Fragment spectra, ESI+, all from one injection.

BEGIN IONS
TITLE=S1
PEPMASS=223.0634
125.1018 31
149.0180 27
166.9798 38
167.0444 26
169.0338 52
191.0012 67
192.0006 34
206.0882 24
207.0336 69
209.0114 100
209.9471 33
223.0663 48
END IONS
Likely metal adduct ion. Confidence 0.67. Eluted at 4.6 min.

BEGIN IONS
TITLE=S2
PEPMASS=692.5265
97.1084 11
109.1083 12
111.1016 6
123.1181 28 C9H15+
207.2075 6
211.2004 7
253.2531 8 C17H33O+
285.2499 9
296.1808 7
299.2614 11
313.2672 15
314.2722 8 C18H36NO3+
523.4684 100
524.4790 22
537.4839 7
551.5027 38 C35H67O4+
552.4974 20 C34H66NO4+
552.7493 6
END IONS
Likely formula C37H74NO8P ([M+H]+, ion C37H75NO8P+). Class: Glycerophospholipids. This scan alone may not settle the call. Confidence 0.89. Eluted at 6.5 min.
Chance of each structure for C37H74NO8P [M+H]+: 13% CCCCCCCCCCCCCCCC(=O)OCC(COP(=O)(O)OCCN(C)C)OC(=O)CCCCCCCCCCCCC; 10% CCCCCCCCCCCCCCCC(=O)OC(COC(=O)CCCCCCCCCCCCC)COP(=O)(O)OCCN(C)C; 77% something else

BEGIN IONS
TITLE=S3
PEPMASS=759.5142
125.0217 7 C4H6NaO3+
179.0121 6
195.0034 100 C3H9NaO6P+
196.0065 11
210.9749 8
211.1500 6 C16H19+
214.9504 5
273.1465 5
274.9742 6
275.0826 7
332.2281 5
350.1554 7
359.0229 5
493.2745 5
523.4703 8
565.5201 14
759.5095 19 C39H77NaO10P+ (precursor)
END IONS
Tentative composition C39H77NaO10P+. Eluted at 7.0 min.

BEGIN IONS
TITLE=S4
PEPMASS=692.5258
95.0910 5
109.1039 30
111.1192 8
151.1479 4 C11H19+
193.1932 5
211.2027 12
225.2253 8
239.2399 11
268.2626 4
299.2533 11
313.2716 12
365.7618 4
523.4695 100
524.4757 24
537.4877 6 C34H65O4+
551.5043 39 C35H67O4+
552.5000 20 C34H66NO4+
553.5138 5
END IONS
Likely formula C37H74NO8P ([M+H]+, ion C37H75NO8P+). Class: Glycerophospholipids. Confidence 0.93. Eluted at 7.1 min.
Chance of each structure for C37H74NO8P [M+H]+: 16% CCCCCCCCCCCCCCCC(=O)OCC(COP(=O)(O)OCCN(C)C)OC(=O)CCCCCCCCCCCCC; 12% CCCCCCCCCCCCCCCC(=O)OC(COC(=O)CCCCCCCCCCCCC)COP(=O)(O)OCCN(C)C; 72% something else

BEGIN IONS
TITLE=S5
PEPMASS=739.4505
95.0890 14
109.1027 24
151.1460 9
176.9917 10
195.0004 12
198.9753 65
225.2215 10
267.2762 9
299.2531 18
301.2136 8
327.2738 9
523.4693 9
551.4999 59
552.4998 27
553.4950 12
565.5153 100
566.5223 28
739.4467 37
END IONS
Fragments with one fitting formula: 109.1027 C8H13+. Eluted at 7.6 min.

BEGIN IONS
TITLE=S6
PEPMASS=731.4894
95.0927 5
98.8717 4
136.0895 5
140.1158 3
162.9776 5 C2H5NaO5P+
178.0072 5
180.9600 5
182.1026 5
184.0734 12
193.0808 4
195.0034 100 C3H9NaO6P+
196.0062 10
300.2734 4
374.3430 4
537.4836 17
551.5029 8
672.4609 5
680.9966 4
END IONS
Tentative composition C37H73NaO10P+. Eluted at 7.7 min.

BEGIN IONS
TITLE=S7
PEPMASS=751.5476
109.1066 6
155.0081 6
195.0031 31
198.9414 6
198.9723 32
218.1284 6
239.2336 9
267.2671 6 C18H35O+
313.2684 9
341.3028 7 C21H41O3+
383.3147 6 C23H43O4+
392.7382 6
537.4762 8
551.5089 7 C35H67O4+
565.5289 18
579.5318 100
580.5333 40
581.5395 12
END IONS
Likely formula C40H79O10P ([M+H]+, ion C40H80O10P+). Class: Glycerophospholipids. Confidence 0.81. Eluted at 8.1 min.

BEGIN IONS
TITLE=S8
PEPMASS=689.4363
109.1019 4 C8H13+
111.1192 9
120.9676 6 C2H2O4P+
151.1565 4
176.9928 5 C3H7NaO5P+
195.0028 100 C3H9NaO6P+
196.0072 6
237.2118 5
299.2586 6 C18H35O3+
495.4347 7
496.4361 6
537.4916 6 C32H66NaO4+
549.4988 11
551.4316 4
551.4941 24
552.5055 6
643.4343 5 C33H65NaO8P+
689.4363 7 C34H67NaO10P+ (precursor)
END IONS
Tentative composition C34H67NaO10P+. Class: Glycerophospholipids. Confidence 0.66. Eluted at 8.2 min.

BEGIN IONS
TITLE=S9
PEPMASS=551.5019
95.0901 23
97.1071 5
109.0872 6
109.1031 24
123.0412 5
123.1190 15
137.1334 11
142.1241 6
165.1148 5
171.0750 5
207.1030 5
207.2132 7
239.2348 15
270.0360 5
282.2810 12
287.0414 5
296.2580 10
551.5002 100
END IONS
Fragments with one fitting formula: 142.1241 C8H16NO+, 137.1334 C10H17+. Eluted at 8.9 min.

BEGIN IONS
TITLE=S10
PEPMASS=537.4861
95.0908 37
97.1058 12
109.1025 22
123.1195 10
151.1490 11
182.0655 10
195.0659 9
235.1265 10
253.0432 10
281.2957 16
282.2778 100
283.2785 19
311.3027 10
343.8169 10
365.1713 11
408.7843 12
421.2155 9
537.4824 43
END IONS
Fragments with one fitting formula: 151.1490 C11H19+, 109.1025 C8H13+. Eluted at 9.8 min.

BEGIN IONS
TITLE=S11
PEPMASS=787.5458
96.0940 3
124.0902 49
125.0910 4
176.0656 4
195.0029 100 C3H9NaO6P+
196.0060 7
197.0054 4
198.9688 6
551.3275 9
566.5235 3
593.5472 11
607.3813 4
608.3832 4
685.6008 3
725.4331 5
726.4246 4
783.5216 4
784.5226 6
END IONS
Tentative composition C41H81NaO10P+. Class: Glycerophospholipids. Confidence 0.57. Eluted at 10.3 min.

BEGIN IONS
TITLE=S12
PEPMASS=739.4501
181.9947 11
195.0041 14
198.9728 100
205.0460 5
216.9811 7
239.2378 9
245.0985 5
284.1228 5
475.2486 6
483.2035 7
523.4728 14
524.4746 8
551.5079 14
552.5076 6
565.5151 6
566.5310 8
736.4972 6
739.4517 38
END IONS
Tentative composition C38H69NaO10P+. Eluted at 11.3 min.

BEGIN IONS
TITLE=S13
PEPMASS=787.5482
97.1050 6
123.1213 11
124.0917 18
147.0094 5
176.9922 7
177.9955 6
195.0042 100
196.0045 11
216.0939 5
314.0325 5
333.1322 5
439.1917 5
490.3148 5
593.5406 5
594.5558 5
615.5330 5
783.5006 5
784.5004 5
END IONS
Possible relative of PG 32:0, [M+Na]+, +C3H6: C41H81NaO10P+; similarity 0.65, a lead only. Eluted at 11.6 min.

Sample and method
Instrument: maXis
Study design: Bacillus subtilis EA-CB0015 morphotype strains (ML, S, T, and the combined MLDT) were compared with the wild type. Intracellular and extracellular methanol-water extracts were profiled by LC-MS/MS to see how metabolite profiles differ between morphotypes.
Run details: run type: blank
Study: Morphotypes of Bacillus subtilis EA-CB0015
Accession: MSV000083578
